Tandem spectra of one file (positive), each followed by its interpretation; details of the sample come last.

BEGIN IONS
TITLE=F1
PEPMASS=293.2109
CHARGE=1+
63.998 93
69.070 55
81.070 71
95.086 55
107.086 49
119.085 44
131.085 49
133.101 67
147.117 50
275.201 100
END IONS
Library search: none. Formula: undetermined. By mass alone: 147.117 C11H15+, 131.085 C10H11+, 119.085 C9H11+, 107.086 C8H11+, 95.086 C7H11+, 81.070 C6H9+, 69.070 C5H9+. tR 5.1 min.

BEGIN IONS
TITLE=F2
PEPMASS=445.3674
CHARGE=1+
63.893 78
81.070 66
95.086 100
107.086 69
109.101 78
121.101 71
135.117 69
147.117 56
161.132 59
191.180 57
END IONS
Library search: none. Formula: undetermined. By mass alone: 161.132 C12H17+, 147.117 C11H15+, 109.101 C8H13+, 107.086 C8H11+, 95.086 C7H11+, 81.070 C6H9+. tR 5.1 min.

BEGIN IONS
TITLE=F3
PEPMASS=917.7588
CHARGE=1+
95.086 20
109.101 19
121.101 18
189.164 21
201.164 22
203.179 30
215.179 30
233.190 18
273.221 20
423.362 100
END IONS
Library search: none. Formula: undetermined. By mass alone: 109.101 C8H13+, 95.086 C7H11+. tR 6.1 min.

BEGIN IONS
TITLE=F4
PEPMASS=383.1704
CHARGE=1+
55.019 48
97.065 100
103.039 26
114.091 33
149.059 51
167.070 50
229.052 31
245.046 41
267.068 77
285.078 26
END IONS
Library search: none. Formula: undetermined. By mass alone: 114.091 C6H12NO+, 103.039 C4H7O3+, 97.065 C6H9O+, 55.019 C3H3O+. tR 3.4 min.

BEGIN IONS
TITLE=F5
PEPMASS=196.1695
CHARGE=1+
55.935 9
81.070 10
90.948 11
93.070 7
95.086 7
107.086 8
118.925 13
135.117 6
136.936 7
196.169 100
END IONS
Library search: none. Formula: undetermined. By mass alone: 107.086 C8H11+, 95.086 C7H11+, 93.070 C7H9+, 81.070 C6H9+. tR 3.9 min.

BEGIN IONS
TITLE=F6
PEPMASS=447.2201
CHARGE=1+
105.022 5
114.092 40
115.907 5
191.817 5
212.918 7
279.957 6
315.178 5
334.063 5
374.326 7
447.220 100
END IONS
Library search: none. Formula: undetermined. By mass alone: 114.092 C6H12NO+. tR 3.0 min.

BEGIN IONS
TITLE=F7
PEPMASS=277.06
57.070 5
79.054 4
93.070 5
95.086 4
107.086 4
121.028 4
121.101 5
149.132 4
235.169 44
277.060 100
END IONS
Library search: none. Formula: undetermined. By mass alone: 95.086 C7H11+, 93.070 C7H9+, 79.054 C6H7+, 57.070 C4H9+. tR 4.4 min.

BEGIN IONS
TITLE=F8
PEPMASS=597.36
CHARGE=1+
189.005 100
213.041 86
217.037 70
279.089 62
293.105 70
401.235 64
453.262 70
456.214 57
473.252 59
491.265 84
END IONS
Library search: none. Formula: undetermined. tR 7.7 min.

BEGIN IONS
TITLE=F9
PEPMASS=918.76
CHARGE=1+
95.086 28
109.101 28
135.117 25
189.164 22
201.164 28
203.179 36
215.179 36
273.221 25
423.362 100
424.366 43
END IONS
Ion formula C60H101O6+; adduct and structure open. What was isolated is the M+1 isotope of that ion. Estimated probability 0.92. tR 6.1 min.

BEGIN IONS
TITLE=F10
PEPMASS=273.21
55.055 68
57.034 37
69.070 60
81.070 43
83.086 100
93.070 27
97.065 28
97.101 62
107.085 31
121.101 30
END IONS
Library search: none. Formula: undetermined. By mass alone: 97.101 C7H13+, 83.086 C6H11+, 81.070 C6H9+, 69.070 C5H9+, 57.034 C3H5O+, 55.055 C4H7+. tR 3.5 min.

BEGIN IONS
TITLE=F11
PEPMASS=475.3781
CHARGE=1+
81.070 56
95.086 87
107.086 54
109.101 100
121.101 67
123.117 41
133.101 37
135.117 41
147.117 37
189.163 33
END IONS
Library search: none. Formula: undetermined. By mass alone: 147.117 C11H15+, 123.117 C9H15+, 109.101 C8H13+, 107.086 C8H11+, 95.086 C7H11+, 81.070 C6H9+. tR 6.9 min.

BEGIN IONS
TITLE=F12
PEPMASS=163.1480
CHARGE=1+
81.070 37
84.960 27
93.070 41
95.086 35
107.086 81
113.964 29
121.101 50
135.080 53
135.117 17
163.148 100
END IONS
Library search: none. Formula: undetermined. By mass alone: 107.086 C8H11+, 95.086 C7H11+, 93.070 C7H9+, 81.070 C6H9+. tR 3.8 min.

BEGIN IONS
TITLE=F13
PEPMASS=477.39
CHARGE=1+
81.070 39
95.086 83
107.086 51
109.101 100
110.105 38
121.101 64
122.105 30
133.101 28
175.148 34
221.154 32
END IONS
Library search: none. Formula: undetermined. By mass alone: 109.101 C8H13+, 107.086 C8H11+, 95.086 C7H11+, 81.070 C6H9+. tR 6.5 min.

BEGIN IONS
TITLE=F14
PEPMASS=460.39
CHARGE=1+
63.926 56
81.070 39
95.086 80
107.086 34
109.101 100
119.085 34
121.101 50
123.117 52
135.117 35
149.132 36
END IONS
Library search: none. Formula: undetermined. By mass alone: 149.132 C11H17+, 123.117 C9H15+, 119.085 C9H11+, 109.101 C8H13+, 107.086 C8H11+, 95.086 C7H11+, 81.070 C6H9+. tR 5.1 min.

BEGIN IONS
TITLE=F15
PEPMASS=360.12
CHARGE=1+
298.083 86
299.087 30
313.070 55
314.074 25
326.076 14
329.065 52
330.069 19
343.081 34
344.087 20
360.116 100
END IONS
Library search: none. Formula: undetermined. tR 5.0 min.

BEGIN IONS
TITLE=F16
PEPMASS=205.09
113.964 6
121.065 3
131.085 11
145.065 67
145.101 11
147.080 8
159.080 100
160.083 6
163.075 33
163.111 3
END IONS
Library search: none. Formula: undetermined. By mass alone: 131.085 C10H11+. tR 3.6 min.

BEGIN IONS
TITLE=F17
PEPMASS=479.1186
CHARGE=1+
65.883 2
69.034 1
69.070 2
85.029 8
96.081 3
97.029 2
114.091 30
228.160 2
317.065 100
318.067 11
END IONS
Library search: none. Formula: undetermined. By mass alone: 114.091 C6H12NO+, 85.029 C4H5O2+. tR 2.8 min.

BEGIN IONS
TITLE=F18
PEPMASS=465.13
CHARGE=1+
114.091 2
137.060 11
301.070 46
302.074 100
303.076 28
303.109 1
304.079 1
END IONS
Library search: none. Formula: undetermined. tR 3.1 min.

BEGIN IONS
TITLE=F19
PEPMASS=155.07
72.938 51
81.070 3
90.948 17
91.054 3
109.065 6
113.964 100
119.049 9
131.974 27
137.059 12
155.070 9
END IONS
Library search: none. Formula: undetermined. By mass alone: 109.065 C7H9O+. tR 3.2 min.

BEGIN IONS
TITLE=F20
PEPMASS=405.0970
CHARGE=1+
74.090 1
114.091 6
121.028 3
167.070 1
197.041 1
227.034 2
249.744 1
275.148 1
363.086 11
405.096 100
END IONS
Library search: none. Formula: undetermined. By mass alone: 114.091 C6H12NO+. tR 3.1 min.

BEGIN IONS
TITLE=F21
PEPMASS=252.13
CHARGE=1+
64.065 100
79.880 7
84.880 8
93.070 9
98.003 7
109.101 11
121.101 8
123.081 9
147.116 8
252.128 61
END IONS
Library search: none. Formula: undetermined. By mass alone: 93.070 C7H9+. tR 3.2 min.

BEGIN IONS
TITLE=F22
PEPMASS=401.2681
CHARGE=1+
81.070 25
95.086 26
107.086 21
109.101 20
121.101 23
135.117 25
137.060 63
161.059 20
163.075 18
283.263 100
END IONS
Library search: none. Formula: undetermined. By mass alone: 109.101 C8H13+, 107.086 C8H11+, 95.086 C7H11+, 81.070 C6H9+. tR 6.0 min.

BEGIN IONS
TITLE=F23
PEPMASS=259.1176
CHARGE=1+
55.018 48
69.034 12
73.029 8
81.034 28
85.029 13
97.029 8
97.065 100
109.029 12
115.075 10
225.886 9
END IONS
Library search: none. Formula: undetermined. By mass alone: 115.075 C6H11O2+, 109.029 C6H5O2+, 97.065 C6H9O+, 97.029 C5H5O2+, 85.029 C4H5O2+, 81.034 C5H5O+, 73.029 C3H5O2+, 69.034 C4H5O+, 55.018 C3H3O+. tR 3.3 min.

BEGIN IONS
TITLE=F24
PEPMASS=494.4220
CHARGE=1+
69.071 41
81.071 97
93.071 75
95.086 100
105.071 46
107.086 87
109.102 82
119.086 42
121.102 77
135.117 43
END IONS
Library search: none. Formula: undetermined. By mass alone: 119.086 C9H11+, 107.086 C8H11+, 95.086 C7H11+, 93.071 C7H9+, 69.071 C5H9+. tR 7.5 min.

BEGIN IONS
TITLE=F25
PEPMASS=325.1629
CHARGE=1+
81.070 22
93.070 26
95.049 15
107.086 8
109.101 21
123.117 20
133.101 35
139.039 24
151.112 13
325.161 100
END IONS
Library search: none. Formula: undetermined. By mass alone: 123.117 C9H15+, 109.101 C8H13+, 107.086 C8H11+, 95.049 C6H7O+, 93.070 C7H9+, 81.070 C6H9+. tR 2.9 min.

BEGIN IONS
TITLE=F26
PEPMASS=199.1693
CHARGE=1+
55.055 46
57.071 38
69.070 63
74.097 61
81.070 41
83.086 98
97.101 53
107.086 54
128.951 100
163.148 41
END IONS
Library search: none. Formula: undetermined. By mass alone: 97.101 C7H13+, 83.086 C6H11+, 81.070 C6H9+, 69.070 C5H9+, 57.071 C4H9+, 55.055 C4H7+. tR 3.8 min.

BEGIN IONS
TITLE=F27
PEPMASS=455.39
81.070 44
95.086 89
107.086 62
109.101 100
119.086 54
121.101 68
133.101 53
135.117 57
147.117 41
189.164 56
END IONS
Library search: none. Formula: undetermined. By mass alone: 147.117 C11H15+, 119.086 C9H11+, 109.101 C8H13+, 107.086 C8H11+, 95.086 C7H11+, 81.070 C6H9+. tR 6.8 min.

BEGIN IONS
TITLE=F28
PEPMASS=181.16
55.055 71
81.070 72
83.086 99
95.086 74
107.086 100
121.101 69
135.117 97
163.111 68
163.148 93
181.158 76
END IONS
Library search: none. Formula: undetermined. By mass alone: 163.148 C12H19+, 107.086 C8H11+, 95.086 C7H11+, 83.086 C6H11+, 81.070 C6H9+, 55.055 C4H7+. tR 3.8 min.

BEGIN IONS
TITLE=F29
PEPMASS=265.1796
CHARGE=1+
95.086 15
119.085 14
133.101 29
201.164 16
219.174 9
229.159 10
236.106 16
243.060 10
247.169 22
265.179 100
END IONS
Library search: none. Formula: undetermined. By mass alone: 119.085 C9H11+, 95.086 C7H11+. tR 3.2 min.

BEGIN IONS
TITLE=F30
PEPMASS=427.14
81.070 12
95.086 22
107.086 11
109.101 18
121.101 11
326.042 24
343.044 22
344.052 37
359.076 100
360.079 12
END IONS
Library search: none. Formula: undetermined. By mass alone: 109.101 C8H13+, 107.086 C8H11+, 95.086 C7H11+, 81.070 C6H9+. tR 6.1 min.

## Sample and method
Species: Euphorbiaceae
Mass spectrometer: Q-Exactive Plus
Preparation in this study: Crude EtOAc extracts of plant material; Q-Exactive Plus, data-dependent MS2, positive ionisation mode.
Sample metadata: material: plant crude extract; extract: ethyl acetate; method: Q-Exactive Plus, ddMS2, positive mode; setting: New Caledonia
Study: New Caledonian Euphorbiaceae part1
Tags: euphorbiaceae, new-caledonia
Accession: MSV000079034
